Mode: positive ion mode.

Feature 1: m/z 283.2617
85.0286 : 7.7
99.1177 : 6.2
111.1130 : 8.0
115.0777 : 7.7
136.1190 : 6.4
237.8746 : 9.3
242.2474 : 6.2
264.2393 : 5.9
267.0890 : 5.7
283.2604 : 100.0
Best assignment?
The ion is C18H35O2+. A better scan would help confirm this. Retention 454 s.

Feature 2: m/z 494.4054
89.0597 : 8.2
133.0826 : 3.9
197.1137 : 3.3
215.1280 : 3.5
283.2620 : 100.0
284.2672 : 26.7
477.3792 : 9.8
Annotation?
The ion is C26H56NO7+. Much of the strong signal is not assigned to this ion. Retention 455 s.

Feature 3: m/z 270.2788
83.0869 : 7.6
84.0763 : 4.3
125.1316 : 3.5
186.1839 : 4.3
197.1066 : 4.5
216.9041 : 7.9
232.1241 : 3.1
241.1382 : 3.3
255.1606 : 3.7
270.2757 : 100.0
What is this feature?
Ion formula probably C17H36NO+. Retention 490 s.

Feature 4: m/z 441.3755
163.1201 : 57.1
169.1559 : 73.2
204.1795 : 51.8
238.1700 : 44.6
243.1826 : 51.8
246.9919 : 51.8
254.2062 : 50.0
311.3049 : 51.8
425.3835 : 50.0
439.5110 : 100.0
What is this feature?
Ion formula probably C30H49O2+. A better scan would help confirm this. Retention 480 s.

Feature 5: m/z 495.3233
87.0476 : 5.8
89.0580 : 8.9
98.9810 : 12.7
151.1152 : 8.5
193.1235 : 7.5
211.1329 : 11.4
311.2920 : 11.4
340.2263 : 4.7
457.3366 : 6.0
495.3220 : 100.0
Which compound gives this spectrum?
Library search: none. No confident formula. Small ions: 89.0580 C4H9O2+. Retention 476 s.

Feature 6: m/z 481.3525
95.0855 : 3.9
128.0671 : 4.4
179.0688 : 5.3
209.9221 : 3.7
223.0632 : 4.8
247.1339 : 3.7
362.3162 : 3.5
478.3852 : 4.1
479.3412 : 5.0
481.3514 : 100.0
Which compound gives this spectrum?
Ion formula probably C26H50NaO6+. This ion alone may not settle the call. Retention 463 s.

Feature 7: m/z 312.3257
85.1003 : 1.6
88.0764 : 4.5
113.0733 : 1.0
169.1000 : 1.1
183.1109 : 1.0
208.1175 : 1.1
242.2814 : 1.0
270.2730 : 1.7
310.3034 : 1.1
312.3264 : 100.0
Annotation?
Ion formula probably C20H42NO+. Retention 483 s.

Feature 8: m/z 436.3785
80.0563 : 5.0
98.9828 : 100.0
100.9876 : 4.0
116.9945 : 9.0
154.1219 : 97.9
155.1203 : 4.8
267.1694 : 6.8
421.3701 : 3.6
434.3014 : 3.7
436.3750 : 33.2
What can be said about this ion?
Likely formula C27H49NO3 ([M+H]+, ion C27H50NO3+). Retention 478 s.

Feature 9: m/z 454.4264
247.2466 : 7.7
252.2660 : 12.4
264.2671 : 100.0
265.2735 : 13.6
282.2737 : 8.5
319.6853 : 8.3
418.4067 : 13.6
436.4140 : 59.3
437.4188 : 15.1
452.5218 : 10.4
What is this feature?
A weak lead: Cer 28:1;O2, C28H55NO3, [M+H]+. Retention 499 s.
Assigned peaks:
  436.4140 C28H54NO2+ (loss of H2O)
  418.4067 C28H52NO+ (loss of 2 H2O)
  264.2671 C18H34N+ (loss of C10H22O3)
  252.2660 C17H34N+

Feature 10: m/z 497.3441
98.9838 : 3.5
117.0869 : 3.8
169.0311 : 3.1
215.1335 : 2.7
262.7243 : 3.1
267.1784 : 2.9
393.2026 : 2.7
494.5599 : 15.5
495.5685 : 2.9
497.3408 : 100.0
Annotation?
Ion formula probably C28H49O7+. A better scan would help confirm this. Retention 483 s.

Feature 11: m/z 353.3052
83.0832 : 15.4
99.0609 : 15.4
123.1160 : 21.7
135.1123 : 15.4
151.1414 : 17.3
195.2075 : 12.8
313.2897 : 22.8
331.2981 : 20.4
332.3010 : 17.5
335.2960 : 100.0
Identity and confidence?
Ion formula probably C22H41O3+. Much of the strong signal is not assigned to this ion. Retention 451 s.

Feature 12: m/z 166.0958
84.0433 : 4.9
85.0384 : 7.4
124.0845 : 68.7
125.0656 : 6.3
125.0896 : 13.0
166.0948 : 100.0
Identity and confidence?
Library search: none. No confident formula. Precursor loses C2H2O to 124.0845. Small ions: 85.0384 C3H5N2O+. Retention 492 s.

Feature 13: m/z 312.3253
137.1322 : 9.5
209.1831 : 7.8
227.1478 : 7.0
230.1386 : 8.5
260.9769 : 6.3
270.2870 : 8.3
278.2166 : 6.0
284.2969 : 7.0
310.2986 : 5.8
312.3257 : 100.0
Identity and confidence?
Ion formula probably C20H42NO+. A better scan would help confirm this. Retention 499 s.

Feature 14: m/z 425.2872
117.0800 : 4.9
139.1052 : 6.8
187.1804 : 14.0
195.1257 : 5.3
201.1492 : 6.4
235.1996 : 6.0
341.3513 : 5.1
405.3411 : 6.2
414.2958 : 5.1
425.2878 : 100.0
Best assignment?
Ion formula probably C22H42NaO6+. A better scan would help confirm this. Retention 451 s.

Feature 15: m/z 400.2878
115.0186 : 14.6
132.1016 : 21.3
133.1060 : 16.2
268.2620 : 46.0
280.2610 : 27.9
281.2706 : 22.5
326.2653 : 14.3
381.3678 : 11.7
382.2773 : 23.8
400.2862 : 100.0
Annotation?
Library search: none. Candidate ion formulas, none certain: C22H42NO3S+ 0.53. The first would be C22H41NO3S as [M+H]+. Under C22H42NO3S+: assigned ions: 382.2773 C22H40NO2S+, 326.2653 C19H36NO3+, 280.2610 C18H34NO+, 268.2620 C17H34NO+, 133.1060 C7H17S+, 132.1016 C6H14NO2+. Precursor loses H2O to 382.2773. Retention 484 s.

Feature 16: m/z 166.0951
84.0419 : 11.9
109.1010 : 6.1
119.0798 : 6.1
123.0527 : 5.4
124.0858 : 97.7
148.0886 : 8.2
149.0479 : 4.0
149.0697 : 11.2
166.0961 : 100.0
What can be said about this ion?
Likely formula C8H11N3O ([M+H]+, ion C8H12N3O+). A better scan would help confirm this. Retention 497 s.
Assigned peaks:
  166.0961 C8H12N3O+ precursor
  149.0697 C8H9N2O+ (loss of NH3)
  124.0858 C6H10N3+ (loss of C2H2O)

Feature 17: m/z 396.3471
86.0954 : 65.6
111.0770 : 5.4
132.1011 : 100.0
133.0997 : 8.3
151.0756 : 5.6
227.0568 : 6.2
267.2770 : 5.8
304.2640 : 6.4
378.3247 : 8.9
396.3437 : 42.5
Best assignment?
Probably FA 18:1 amide of leucine, C24H45NO3, as [M+H]+. Retention 462 s.
Assigned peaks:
  396.3437 C24H46NO3+ precursor
  151.0756 C9H11O2+
  133.0997 C10H13+
  132.1011 C6H14NO2+
  86.0954 C5H12N+

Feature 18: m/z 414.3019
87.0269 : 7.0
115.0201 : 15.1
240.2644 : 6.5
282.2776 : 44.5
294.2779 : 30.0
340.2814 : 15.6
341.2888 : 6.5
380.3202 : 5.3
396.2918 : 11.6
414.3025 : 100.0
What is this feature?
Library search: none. Candidate ion formulas, none certain: C23H44NO3S+ 0.81. The first would be C23H43NO3S as [M+H]+. Under C23H44NO3S+: fragment formulas: 396.2918 C23H42NO2S+, 341.2888 C21H41OS+, 340.2814 C20H38NO3+, 294.2779 C19H36NO+, 282.2776 C18H36NO+, 115.0201 C5H7OS+, 87.0269 C4H7S+. Precursor loses H2O to 396.2918. Retention 489 s.

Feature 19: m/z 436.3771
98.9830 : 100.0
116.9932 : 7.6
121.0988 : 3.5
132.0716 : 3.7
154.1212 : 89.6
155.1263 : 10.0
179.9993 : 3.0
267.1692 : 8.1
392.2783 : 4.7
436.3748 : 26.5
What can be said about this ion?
Likely formula C27H49NO3 ([M+H]+, ion C27H50NO3+). Retention 477 s.

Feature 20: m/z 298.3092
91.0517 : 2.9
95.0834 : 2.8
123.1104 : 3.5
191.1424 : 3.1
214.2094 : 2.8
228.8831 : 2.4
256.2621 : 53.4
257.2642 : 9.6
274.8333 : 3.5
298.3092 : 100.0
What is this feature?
Likely formula C19H39NO ([M+H]+, ion C19H40NO+). A better scan would help confirm this. Retention 477 s.
Chance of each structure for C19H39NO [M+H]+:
  0.10 Palmitoylisopropylamide, CCCCCCCCCCCCCCCC(=O)NC(C)C
  0.08 Hexadecanoic acid propylamide, CCCCCCCCCCCCCCCC(=O)NCCC
  0.82 other
Assigned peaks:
  298.3092 C19H40NO+ precursor
  256.2621 C16H34NO+ (loss of C3H6)

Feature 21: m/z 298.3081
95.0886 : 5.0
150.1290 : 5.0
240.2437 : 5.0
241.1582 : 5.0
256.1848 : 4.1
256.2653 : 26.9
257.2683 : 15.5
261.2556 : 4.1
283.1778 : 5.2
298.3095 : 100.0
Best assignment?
Likely formula C19H39NO ([M+H]+, ion C19H40NO+). Retention 478 s.
Chance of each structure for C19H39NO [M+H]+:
  0.13 Hexadecanoic acid propylamide, CCCCCCCCCCCCCCCC(=O)NCCC
  0.07 Palmitoylisopropylamide, CCCCCCCCCCCCCCCC(=O)NC(C)C
  0.80 other
Assigned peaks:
  298.3095 C19H40NO+ precursor
  256.2653 C16H34NO+ (loss of C3H6)

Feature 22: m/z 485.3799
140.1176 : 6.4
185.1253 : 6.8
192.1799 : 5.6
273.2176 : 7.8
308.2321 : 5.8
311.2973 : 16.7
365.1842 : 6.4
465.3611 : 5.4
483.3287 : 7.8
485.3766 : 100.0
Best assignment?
Ion formula probably C28H53O6+. A better scan would help confirm this. Retention 478 s.

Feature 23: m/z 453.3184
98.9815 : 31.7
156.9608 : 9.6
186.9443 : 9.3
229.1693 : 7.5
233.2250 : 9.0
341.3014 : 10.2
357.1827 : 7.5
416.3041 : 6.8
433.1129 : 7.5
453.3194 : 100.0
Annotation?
Ion formula probably C24H46NaO6+. A better scan would help confirm this. Retention 482 s.

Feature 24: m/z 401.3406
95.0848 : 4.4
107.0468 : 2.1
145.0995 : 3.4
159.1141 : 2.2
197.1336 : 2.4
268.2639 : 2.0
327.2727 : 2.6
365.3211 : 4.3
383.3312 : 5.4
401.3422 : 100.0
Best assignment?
The ion is C27H45O2+. Retention 489 s.

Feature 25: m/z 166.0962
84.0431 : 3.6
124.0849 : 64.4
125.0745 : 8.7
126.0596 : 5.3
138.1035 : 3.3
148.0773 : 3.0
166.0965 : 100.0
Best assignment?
Likely formula C8H11N3O ([M+H]+, ion C8H12N3O+). Retention 496 s.
Chance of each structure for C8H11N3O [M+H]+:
  0.08 CC(=O)Nc1ccc(C)c(N)n1 (in silico)
  0.04 CC(=O)Nc1cc(C)cc(N)n1 (in silico)
  0.03 CC(=O)Nc1nc(N)ccc1C (in silico)
  0.85 other
Assigned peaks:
  166.0965 C8H12N3O+ precursor
  138.1035 C7H12N3+ (loss of CO)
  124.0849 C6H10N3+ (loss of C2H2O)
  84.0431 C4H6NO+ (loss of C4H6N2)

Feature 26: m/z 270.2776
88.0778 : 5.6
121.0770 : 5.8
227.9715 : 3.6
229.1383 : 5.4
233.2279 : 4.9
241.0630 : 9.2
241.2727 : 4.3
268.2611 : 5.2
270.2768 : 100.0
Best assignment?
Ion formula probably C17H36NO+. A better scan would help confirm this. Retention 484 s.

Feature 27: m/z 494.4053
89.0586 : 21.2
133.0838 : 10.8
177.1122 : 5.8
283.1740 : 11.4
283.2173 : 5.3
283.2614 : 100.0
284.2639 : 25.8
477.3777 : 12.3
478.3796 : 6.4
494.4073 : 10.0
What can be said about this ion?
The ion is C26H56NO7+. Retention 457 s.

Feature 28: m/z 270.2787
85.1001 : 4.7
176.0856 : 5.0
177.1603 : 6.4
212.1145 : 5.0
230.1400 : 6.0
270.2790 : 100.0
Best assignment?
The ion is C17H36NO+. A better scan would help confirm this. Retention 494 s.

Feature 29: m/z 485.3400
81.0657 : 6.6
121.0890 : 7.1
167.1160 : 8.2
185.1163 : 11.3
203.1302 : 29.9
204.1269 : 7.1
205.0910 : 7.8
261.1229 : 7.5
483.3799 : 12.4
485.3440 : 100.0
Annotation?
Ion formula probably C27H49O7+. A better scan would help confirm this. Retention 454 s.

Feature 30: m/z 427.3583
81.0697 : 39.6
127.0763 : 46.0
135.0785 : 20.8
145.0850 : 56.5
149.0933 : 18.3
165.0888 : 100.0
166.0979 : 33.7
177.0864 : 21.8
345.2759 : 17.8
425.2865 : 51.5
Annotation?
Ion formula probably C29H47O2+. A better scan would help confirm this. Retention 450 s.

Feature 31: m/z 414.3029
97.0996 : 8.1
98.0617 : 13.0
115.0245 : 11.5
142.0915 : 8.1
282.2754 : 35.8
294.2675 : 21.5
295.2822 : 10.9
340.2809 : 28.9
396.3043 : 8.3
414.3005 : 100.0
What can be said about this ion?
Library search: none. No confident formula. Small ions: 97.0996 C7H13+. Retention 483 s.

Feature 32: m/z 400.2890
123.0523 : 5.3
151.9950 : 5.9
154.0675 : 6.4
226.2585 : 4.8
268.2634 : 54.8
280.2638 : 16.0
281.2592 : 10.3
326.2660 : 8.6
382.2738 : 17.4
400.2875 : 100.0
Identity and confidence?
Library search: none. Candidate ion formulas, none certain: C22H42NO3S+ 0.13. Retention 483 s.

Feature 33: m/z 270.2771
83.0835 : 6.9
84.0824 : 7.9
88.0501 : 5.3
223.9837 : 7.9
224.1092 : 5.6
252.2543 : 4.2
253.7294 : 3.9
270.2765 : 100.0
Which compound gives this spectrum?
The ion is C17H36NO+. A better scan would help confirm this. Retention 484 s.

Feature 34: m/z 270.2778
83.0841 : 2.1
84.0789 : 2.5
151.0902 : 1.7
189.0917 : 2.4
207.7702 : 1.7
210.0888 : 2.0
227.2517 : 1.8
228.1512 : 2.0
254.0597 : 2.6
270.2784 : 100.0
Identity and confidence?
Ion formula probably C17H36NO+. Retention 489 s.

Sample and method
Source: Homo sapiens
MS platform: maXis
Study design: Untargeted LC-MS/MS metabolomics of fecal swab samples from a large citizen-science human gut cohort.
Clinical group: unhealthy (not otherwise specified)
Material: feces
Extract: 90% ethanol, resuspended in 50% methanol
Dataset: AmericanGut3K dataset
MassIVE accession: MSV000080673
